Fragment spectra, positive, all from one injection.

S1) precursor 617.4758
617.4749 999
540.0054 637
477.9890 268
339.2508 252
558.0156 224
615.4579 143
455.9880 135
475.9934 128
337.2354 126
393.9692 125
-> Tentative composition C36H66NaO6+. Another ion of the same compound would help confirm this. Much of the strong signal is not assigned to this ion. Eluted at 9.5 min.

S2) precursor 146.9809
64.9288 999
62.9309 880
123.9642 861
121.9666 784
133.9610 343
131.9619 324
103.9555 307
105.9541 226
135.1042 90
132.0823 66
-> Reads as inorganic or metal-containing ion. Eluted at 13.1 min.

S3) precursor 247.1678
124.0874 999 C6H10N3+
148.0874 180 C8H10N3+ (loss of C4H9N3)
107.0616 146 C6H7N2+
125.0909 94
165.1131 60 C8H13N4+ (loss of C4H6N2)
-> Tentative composition C12H19N6+. Eluted at 10.3 min.

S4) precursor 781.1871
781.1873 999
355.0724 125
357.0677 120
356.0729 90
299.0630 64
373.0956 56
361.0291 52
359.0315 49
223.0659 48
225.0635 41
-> Reads as siloxane background ion. A better scan would help confirm this. Eluted at 10.4 min.

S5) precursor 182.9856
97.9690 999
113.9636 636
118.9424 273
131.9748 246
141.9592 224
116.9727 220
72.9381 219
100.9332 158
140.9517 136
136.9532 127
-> Reads as inorganic or metal-containing ion. Eluted at 13.3 min.

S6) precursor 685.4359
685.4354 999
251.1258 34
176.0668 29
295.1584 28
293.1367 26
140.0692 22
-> The ion is C42H63NaO4P+. Another ion of the same compound would help confirm this. Eluted at 11.6 min.

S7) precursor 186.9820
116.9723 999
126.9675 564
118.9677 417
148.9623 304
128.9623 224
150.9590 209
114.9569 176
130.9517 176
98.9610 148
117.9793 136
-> Reads as inorganic or metal-containing ion. Eluted at 11.8 min.

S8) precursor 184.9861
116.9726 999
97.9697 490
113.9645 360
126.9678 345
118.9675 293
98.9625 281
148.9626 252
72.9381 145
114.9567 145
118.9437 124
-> Reads as inorganic or metal-containing ion. Eluted at 13.2 min.

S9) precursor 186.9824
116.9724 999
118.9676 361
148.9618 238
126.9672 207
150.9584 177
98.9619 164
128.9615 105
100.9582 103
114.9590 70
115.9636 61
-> Reads as inorganic or metal-containing ion. Eluted at 12.7 min.

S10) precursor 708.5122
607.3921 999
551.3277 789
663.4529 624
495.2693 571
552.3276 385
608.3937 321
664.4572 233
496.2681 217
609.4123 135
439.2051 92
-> Precursor loses C2H7N to 663.4529. Tentative formulas, best first: C44H71NO4P+ 0.12. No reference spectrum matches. Eluted at 11.6 min.

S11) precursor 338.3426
97.1021 999 C7H13+
83.0866 889 C6H11+
95.0861 879 C7H11+
135.1169 869 C10H15+
338.3440 831 C22H44NO+ (precursor)
121.1021 702 C9H13+
114.0934 579
111.0798 562
107.0860 554 C8H11+
149.1333 501 C11H17+
-> C22H44NO+; most likely C22H43NO as [M+H]+. No structure assigned. Likely class: Fatty Acyls. Eluted at 10.2 min.

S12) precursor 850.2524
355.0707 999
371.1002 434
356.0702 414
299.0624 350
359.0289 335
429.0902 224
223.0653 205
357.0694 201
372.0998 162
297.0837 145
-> Reads as siloxane background ion. Eluted at 10.8 min.

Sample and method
Organism or sample type: Homo sapiens
Instrument: maXis
Study design: Human plasma from a cohort with HIV, AIDS and depression, plus healthy participants, was profiled to test a low-biomass untargeted metabolomics protocol. Groups are defined by health status, and extraction blanks are included.
This injection: extract: ethanol-water (9:1); method: C18 reverse phase, positive ESI, Bruker maXis Impact HD; material: blood plasma; clinical group: depression
Project: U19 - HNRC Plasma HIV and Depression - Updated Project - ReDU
Keywords: HNRC, Plasma, HIV, Depression
Accession: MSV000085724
